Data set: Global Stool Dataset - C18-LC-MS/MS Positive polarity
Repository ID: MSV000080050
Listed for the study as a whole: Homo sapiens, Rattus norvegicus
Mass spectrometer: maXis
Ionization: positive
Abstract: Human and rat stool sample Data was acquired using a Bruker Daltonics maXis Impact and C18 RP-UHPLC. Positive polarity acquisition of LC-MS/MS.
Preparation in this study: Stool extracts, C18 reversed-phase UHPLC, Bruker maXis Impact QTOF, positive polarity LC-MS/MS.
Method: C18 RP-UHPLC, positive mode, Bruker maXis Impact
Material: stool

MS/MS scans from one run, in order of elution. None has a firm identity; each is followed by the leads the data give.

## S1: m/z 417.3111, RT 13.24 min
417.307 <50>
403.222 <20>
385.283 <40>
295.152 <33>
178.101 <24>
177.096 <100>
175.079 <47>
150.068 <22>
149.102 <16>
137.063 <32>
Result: Losses from the precursor: CH4O to 385.283.

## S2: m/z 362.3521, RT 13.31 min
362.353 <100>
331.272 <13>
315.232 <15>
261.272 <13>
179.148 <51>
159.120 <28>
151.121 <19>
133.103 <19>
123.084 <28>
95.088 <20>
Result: Unknown.

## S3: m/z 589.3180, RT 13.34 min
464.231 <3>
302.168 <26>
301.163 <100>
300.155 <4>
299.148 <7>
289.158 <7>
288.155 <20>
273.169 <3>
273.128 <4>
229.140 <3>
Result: No annotation.

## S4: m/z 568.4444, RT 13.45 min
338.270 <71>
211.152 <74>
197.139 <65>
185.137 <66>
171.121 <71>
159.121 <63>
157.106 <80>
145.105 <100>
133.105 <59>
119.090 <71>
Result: No confident match or formula.

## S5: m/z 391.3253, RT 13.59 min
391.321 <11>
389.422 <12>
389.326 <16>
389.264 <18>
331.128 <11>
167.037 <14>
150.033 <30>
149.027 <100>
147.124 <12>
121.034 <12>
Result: Small ions: 147.124 C5H15N4O+.

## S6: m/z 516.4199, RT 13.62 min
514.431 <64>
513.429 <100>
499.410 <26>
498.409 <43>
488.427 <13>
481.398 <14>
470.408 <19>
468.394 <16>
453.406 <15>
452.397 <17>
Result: Losses from the precursor: H2O to 498.409, CO to 488.427.

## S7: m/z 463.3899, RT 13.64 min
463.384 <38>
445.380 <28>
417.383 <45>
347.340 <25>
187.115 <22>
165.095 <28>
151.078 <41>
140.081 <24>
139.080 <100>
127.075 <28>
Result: Losses from the precursor: H2O to 445.380, CH2O2 to 417.383.

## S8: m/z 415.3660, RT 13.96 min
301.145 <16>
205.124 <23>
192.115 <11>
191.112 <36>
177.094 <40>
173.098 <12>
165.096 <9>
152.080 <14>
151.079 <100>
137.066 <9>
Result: No annotation.

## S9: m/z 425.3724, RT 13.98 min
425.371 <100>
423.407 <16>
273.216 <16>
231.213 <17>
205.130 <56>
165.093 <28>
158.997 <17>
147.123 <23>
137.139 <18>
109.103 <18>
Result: Small ions: 147.123 C5H15N4O+.

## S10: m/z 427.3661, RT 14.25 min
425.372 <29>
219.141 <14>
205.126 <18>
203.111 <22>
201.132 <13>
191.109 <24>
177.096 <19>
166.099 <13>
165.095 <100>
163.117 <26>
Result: Not annotated.

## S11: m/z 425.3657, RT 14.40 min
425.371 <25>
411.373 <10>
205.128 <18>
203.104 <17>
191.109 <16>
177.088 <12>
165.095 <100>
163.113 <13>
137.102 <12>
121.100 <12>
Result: No confident match or formula.

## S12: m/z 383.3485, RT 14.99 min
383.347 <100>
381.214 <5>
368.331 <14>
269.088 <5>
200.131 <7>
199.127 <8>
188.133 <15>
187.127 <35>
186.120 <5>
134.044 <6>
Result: No annotation.

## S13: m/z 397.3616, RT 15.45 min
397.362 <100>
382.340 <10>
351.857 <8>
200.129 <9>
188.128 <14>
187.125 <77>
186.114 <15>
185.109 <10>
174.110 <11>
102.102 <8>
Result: Small ions: 102.102 C4H12N3+.

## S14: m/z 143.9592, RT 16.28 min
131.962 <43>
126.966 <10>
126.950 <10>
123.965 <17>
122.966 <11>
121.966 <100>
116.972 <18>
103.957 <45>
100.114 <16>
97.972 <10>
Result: Reads as inorganic or metal-containing ion.
